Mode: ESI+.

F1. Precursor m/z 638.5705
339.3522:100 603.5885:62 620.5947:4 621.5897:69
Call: Ion formula probably C39H76NO5+. A better scan would help confirm this. Some main peaks are unassigned, so the spectrum may be mixed. Retention time: 23.4 min.

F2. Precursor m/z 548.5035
92.9923:2 94.8574:2 98.0149:3 107.0489:100[C7H7O+] 149.0596:75[C9H9O2+] 163.1116:14[C11H15O+] 167.0701:10[C9H11O3+] 205.1222:5[C13H17O2+] 219.1742:4 223.0967:2 262.9529:2 271.7855:2 388.6592:2 426.3214:5 446.3666:2 454.7460:3 512.4357:3
Call: Likely Irganox 1076, CCCCCCCCCCCCCCCCCCOC(=O)CCc1cc(C(C)(C)C)c(O)c(C(C)(C)C)c1 or a close isomer (C35H62O3, [M+NH4]+). Likely class: Fatty Acyls. Retention time: 23.4 min.
Structure candidates for C35H62O3 [M+NH4]+, most likely first: Irganox 1076, CCCCCCCCCCCCCCCCCCOC(=O)CCc1cc(C(C)(C)C)c(O)c(C(C)(C)C)c1 0.81 | other 0.19

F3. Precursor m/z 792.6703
252.2688:13[C17H34N+] 264.2684:100[C18H34N+] 265.2721:3 282.2791:12[C18H36NO+] 612.6085:2 614.6240:4[C42H80NO+ (loss of C6H10O6)] 630.6189:2
Call: Likely the lipid HexCer 42:2;O2 (C48H91NO8, [M+H-H2O]+). Retention time: 23.5 min.

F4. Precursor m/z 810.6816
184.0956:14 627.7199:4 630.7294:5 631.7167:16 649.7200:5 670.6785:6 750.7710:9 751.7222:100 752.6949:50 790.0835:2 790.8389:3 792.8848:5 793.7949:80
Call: Ion formula probably C48H92NO8+. A better scan would help confirm this. Some main peaks are unassigned, so the spectrum may be mixed. Retention time: 23.5 min.

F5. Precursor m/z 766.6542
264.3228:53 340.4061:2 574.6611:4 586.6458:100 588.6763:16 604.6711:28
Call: Ion formula C46H88NO7+; adduct and structure open. A better scan would help confirm this. Retention time: 23.6 min.

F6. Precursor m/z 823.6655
146.9820:15[C2H5NaO4P+] 600.6086:3 618.6187:3 640.6007:100 641.6042:37 764.5941:44[C43H84NNaO6P+ (loss of C3H9N)] 765.5963:18 823.6677:4[C46H93N2NaO6P+ (precursor)]
Call: Ion C46H93N2NaO6P+, likely [M+Na]+ of C46H93N2O6P; structure open. Likely class: Sphingolipids. Retention time: 23.8 min.

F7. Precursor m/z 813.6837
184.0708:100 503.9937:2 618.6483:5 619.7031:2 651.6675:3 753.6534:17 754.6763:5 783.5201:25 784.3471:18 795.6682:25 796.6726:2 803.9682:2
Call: Ion formula C47H94N2O6P+; adduct and structure open. Retention time: 23.8 min.

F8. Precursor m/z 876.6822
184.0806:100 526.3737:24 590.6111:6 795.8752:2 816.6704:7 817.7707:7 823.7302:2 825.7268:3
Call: Ion formula probably C50H96NNaO7P+. Another ion of the same compound would help confirm this. Retention time: 23.8 min.

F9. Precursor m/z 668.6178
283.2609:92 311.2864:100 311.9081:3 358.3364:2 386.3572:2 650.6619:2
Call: Ion formula C41H82NO5+; adduct and structure open. A better scan would help confirm this. Retention time: 23.8 min.

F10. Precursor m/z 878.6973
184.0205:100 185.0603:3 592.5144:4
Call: Ion formula probably C52H97NO7P+. A better scan would help confirm this. Some main peaks are unassigned, so the spectrum may be mixed. Retention time: 23.9 min.

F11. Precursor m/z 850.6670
184.0368:25[C4H11NO5P+] 526.3210:5 666.7120:3 667.6619:4 790.7131:71 791.6549:100[C48H90NO5P+•] 823.6495:2
Call: A weak lead: PC 42:3, C50H94NO8P, [M+H-H2O]+. Retention time: 23.9 min.

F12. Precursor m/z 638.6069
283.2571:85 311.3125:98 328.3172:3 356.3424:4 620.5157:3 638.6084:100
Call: Ion formula probably C40H80NO4+. Some main peaks are unassigned, so the spectrum may be mixed. Retention time: 23.9 min.

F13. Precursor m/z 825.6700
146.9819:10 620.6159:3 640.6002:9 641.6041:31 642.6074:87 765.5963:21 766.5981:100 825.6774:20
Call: A weak lead: SM 41:1;O2, C46H93N2O6P, [M+Na]+. The selected precursor is its M+2 isotope peak. Retention time: 23.9 min.

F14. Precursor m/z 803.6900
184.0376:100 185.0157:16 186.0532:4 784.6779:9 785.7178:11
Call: A weak lead: SM 41:1;O2, C46H93N2O6P, [M+H]+. The selected precursor is its M+2 isotope peak. Retention time: 23.9 min.

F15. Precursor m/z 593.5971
310.2942:56 327.3744:100[C21H47N2+] 337.3722:2 575.6310:36
Call: Ion formula probably C38H77N2O2+. Retention time: 24.0 min.
Structure candidates for C38H76N2O2 [M+H]+, most likely first: CCCCCCCCCCCCCCCCCC(=O)NCCNC(=O)CCCCCCCCCCCCCCCCC 0.30 | other 0.70

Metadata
Source: Homo sapiens
MS platform: LTQ Velos ETD
Run details: method: LC-MS/MS lipidomics, positive mode; material: blood plasma
Dataset: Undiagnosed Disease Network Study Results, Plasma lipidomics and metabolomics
